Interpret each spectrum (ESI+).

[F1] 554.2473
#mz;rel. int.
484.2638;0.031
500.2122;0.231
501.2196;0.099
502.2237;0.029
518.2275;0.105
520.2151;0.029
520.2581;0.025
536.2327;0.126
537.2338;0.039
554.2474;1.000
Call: Neutral losses: H2S to 520.2581, 2 H2O to 518.2275. Retention 298 s.

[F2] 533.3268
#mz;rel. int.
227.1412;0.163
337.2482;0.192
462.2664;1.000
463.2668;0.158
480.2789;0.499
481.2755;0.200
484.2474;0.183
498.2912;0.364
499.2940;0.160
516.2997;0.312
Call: Likely Taurocholic acid, CC(CCC(=O)NCCS(=O)(=O)O)C1CCC2C3C(O)CC4CC(O)CCC4(C)C3CC(O)C12C or a close isomer (C26H45NO7S, [M+NH4]+). (p = 0.77). Retention 299 s.
Fragment ions: m/z 516.2997 C26H46NO7S+; m/z 498.2912 C26H44NO6S+; m/z 481.2755 C25H41N2O5S+; m/z 480.2789 C26H42NO5S+; m/z 462.2664 C26H40NO4S+; m/z 337.2482 C19H33N2O3+
Chance of each structure for C26H45NO7S [M+NH4]+: Taurocholic acid, CC(CCC(=O)NCCS(=O)(=O)O)C1CCC2C3C(O)CC4CC(O)CCC4(C)C3CC(O)C12C, p=0.40; CC(CCC(=O)NCCS(=O)(=O)O)C1CCC2C3(O)CCC4CC(O)CCC4(C)C3CC(O)C12C, p=0.09; CC(CCC(=O)NCCS(=O)(=O)O)C1CCC2C3C(O)CC4CC(O)CCC4(C)C3(O)CCC12C, p=0.05; CC1CC(O)CC2CC(O)C3C(CC(O)C4(C)C(C(C)CCC(=O)NCCS(=O)(=O)O)CCC34)C12, p=0.05; CC(CCC(=O)NCCS(=O)(=O)O)C1C(O)CC2C3C(O)CC4CC(O)CCC4(C)C3CCC21C, p=0.04; not listed, p=0.37

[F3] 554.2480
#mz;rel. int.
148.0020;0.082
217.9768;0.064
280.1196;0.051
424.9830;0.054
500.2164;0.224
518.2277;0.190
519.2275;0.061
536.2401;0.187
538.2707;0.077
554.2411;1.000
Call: Ranked ion formulas (unconfirmed): C27H41NO9P+ (score 0.10, explains 61%). Neutral losses: 2 H2O to 518.2277, 3 H2O to 500.2164. Retention 300 s.

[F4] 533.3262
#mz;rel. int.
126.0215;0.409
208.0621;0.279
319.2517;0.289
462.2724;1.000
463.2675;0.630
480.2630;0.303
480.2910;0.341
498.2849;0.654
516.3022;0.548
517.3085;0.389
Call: [M+NH4]+ of C26H45NO7S; a weak lead is Taurocholic acid, CC(CCC(=O)NCCS(=O)(=O)O)C1CCC2C3C(O)CC4CC(O)CCC4(C)C3CC(O)C12C or something close to it. (p = 0.58). Retention 301 s.
Fragment ions: m/z 517.3085 C26H47NO7S+•; m/z 516.3022 C26H46NO7S+; m/z 498.2849 C26H44NO6S+; m/z 208.0621 C13H8N2O+•; m/z 126.0215 C2H8NO3S+
Chance of each structure for C26H45NO7S [M+NH4]+: CC(CCC(=O)NCCS(=O)(=O)O)C1CCC2C3CC(O)C4CC(O)CCC4(C)C3CC(O)C12C, p=0.14; CC(CCC(=O)NCCS(=O)(=O)O)C1CCC2C3(O)CCC4CC(O)CCC4(C)C3CC(O)C12C, p=0.07; Taurocholic acid, CC(CCC(=O)NCCS(=O)(=O)O)C1CCC2C3C(O)CC4CC(O)CCC4(C)C3CC(O)C12C, p=0.03; not listed, p=0.76

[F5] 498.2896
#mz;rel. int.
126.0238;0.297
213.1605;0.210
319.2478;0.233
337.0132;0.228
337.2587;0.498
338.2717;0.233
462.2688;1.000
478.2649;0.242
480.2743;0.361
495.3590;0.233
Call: Composition C26H44NO6S+; not identified further. Much of the strong signal is not assigned to this ion. Retention 301 s.

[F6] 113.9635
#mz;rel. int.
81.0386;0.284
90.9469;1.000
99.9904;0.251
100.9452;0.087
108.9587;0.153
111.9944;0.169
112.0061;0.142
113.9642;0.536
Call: Likely iron adduct ion: FeC2H4NO+. A better scan would help confirm this. (p = 0.94). Retention 303 s.

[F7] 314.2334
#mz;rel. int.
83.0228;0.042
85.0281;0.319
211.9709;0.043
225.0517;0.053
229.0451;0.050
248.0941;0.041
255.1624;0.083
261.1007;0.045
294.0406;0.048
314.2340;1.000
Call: Ion formula probably C17H32NO4+. Retention 304 s.

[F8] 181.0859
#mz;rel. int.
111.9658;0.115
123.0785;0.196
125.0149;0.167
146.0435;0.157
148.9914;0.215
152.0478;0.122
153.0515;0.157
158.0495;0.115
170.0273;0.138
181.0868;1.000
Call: C10H13O3+; most likely C10H12O3 as [M+H]+. No structure assigned. Much of the strong signal is not assigned to this ion. Retention 310 s.

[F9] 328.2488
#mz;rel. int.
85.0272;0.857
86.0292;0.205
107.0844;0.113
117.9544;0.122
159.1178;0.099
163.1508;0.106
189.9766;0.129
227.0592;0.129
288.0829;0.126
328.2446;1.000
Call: Ranked ion formulas (unconfirmed): C18H34NO4+ (score 0.25, explains 33%). Retention 327 s.

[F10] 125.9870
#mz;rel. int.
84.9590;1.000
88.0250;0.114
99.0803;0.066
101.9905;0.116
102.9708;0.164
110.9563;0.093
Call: Likely inorganic or metal-containing ion. (p = 0.80). Retention 343 s.

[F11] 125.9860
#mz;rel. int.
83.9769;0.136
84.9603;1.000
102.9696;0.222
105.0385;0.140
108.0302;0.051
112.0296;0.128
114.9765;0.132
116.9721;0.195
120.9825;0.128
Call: Likely inorganic or metal-containing ion. (p = 0.80). Retention 344 s.

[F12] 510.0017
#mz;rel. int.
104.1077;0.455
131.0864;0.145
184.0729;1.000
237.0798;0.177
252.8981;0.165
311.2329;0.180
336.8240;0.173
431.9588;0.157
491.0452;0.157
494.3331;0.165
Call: Unknown. Retention 345 s.

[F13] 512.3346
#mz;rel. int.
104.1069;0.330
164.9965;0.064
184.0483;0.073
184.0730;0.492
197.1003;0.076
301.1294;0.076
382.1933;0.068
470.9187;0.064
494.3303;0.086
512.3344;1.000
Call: Ion formula probably C24H51NO8P+. (p = 0.82). Retention 347 s.
Fragment ions: m/z 512.3344 C24H51NO8P+ precursor; m/z 184.0730 C5H15NO4P+; m/z 104.1069 C5H14NO+

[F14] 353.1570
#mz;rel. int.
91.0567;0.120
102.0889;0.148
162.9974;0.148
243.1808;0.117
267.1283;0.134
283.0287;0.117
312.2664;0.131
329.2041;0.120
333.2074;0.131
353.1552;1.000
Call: Ion formula probably C16H26NaO7+. This ion alone may not settle the call. Retention 348 s.

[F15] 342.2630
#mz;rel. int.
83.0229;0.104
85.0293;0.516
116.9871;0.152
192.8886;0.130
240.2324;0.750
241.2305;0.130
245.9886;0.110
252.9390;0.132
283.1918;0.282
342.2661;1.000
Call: Composition C19H36NO4+; not identified further. A better scan would help confirm this. (p = 0.90). Retention 355 s.
Fragment ions: m/z 342.2661 C19H36NO4+ precursor; m/z 283.1918 C16H27O4+; m/z 240.2324 C15H30NO+; m/z 85.0293 C4H5O2+

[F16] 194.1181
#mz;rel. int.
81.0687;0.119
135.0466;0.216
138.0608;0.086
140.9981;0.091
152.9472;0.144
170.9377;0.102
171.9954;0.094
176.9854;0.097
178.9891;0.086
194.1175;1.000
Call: Ion formula probably C11H16NO2+. Retention 361 s.

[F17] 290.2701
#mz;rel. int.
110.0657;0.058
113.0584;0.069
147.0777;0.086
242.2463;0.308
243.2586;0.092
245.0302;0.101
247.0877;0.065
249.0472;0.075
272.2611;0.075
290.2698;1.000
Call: Ion formula probably C16H36NO3+. A better scan would help confirm this. Retention 363 s.

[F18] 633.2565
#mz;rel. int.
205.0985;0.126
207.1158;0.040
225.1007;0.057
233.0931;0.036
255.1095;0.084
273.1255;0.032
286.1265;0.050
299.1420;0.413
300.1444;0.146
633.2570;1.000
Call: Ion formula probably C33H37N4O9+. This spectrum alone may not be enough to confirm it. (p = 0.59). Retention 364 s.
Fragment ions: m/z 633.2570 C33H37N4O9+ precursor; m/z 299.1420 C22H19O+; m/z 255.1095 C10H15N4O4+; m/z 233.0931 C12H13N2O3+; m/z 225.1007 C14H13N2O+; m/z 207.1158 C16H15+

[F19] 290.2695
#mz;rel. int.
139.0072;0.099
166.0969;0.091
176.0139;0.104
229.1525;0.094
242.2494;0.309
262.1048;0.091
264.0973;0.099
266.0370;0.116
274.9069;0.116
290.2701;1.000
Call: Ion formula probably C16H36NO3+. Retention 364 s.

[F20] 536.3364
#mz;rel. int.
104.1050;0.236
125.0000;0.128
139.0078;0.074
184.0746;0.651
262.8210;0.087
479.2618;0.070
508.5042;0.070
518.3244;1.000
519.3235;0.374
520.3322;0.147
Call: C26H51NO8P+; most likely C26H50NO8P as [M+H]+. No structure assigned. A better scan would help confirm this. (p = 0.83). Retention 365 s.
Fragment ions: m/z 518.3244 C26H49NO7P+; m/z 184.0746 C12H10NO+; m/z 125.0000 C2H6O4P+

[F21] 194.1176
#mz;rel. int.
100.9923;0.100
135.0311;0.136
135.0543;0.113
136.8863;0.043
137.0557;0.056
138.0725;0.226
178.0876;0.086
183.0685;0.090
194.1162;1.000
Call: Ion formula probably C11H16NO2+. Retention 366 s.

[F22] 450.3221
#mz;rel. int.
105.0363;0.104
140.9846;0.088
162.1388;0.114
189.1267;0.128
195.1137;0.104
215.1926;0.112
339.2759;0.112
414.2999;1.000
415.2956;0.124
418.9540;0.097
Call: C26H44NO5+; most likely C26H43NO5 as [M+H]+. No structure assigned. Class: Steroids and steroid derivatives. (p = 0.90). Retention 375 s.
Fragment ions: m/z 414.2999 C26H40NO3+; m/z 189.1267 C13H17O+
Chance of each structure for C26H43NO5 [M+H]+: glycodeoxycholic acid, CC(CCC(=O)NCC(=O)O)C1CCC2C3CCC4CC(O)CCC4(C)C3CC(O)C12C, p=0.30; Glycohyodeoxycholic acid, CC(CCC(=O)NCC(=O)O)C1CCC2C3CC(O)C4CC(O)CCC4(C)C3CCC12C, p=0.07; not listed, p=0.63

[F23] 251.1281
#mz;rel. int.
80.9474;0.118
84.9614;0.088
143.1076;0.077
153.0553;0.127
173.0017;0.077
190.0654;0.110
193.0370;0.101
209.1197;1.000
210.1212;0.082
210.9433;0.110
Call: Ion formula probably C14H19O4+. Much of the strong signal is not assigned to this ion. Retention 375 s.

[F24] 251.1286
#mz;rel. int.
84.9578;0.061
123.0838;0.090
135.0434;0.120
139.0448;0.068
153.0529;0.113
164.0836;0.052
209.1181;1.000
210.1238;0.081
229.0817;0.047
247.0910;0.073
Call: C14H19O4+; most likely C14H18O4 as [M+H]+. No structure assigned. A better scan would help confirm this. (p = 0.90). Retention 378 s.
Fragment ions: m/z 209.1181 C12H17O3+; m/z 135.0434 C8H7O2+

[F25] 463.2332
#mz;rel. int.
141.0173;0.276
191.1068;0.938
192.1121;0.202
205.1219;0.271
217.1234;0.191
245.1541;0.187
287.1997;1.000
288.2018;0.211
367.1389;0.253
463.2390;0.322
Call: Ion formula probably C25H35O8+. (p = 0.60). Retention 378 s.
Fragment ions: m/z 367.1389 C18H23O8+; m/z 287.1997 C19H27O2+; m/z 245.1541 C16H21O2+; m/z 217.1234 C14H17O2+; m/z 205.1219 C13H17O2+; m/z 191.1068 C12H15O2+; m/z 141.0173 C6H5O4+

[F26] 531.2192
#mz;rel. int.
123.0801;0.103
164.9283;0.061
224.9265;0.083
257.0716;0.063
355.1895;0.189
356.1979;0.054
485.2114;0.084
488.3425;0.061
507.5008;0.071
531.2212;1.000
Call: Ion formula probably C26H36NaO10+. Retention 380 s.

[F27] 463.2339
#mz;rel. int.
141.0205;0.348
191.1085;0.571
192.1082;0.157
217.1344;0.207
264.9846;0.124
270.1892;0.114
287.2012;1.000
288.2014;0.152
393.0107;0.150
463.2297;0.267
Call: Ion formula probably C25H35O8+. A better scan would help confirm this. Retention 381 s.

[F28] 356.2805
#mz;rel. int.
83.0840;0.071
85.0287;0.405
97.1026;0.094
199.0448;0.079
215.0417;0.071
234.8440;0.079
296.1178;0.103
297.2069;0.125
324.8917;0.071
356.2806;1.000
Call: Ion formula probably C20H38NO4+. Retention 381 s.

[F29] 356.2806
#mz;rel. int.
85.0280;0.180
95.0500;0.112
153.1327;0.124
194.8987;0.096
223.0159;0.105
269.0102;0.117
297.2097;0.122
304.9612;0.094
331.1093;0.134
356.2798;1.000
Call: Ion formula probably C20H38NO4+. Retention 382 s.

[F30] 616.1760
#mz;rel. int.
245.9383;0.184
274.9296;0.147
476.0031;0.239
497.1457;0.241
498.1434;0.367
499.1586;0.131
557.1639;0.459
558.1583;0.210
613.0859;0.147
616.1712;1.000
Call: No confident match or formula. Retention 395 s.

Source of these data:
Organism or sample type: Homo sapiens
Acquired on: maXis 4G
Preparation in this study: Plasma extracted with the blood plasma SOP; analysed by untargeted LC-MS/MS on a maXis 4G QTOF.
Clinical group: healthy
Material: blood plasma
Project: Nobel twin study blood plasma
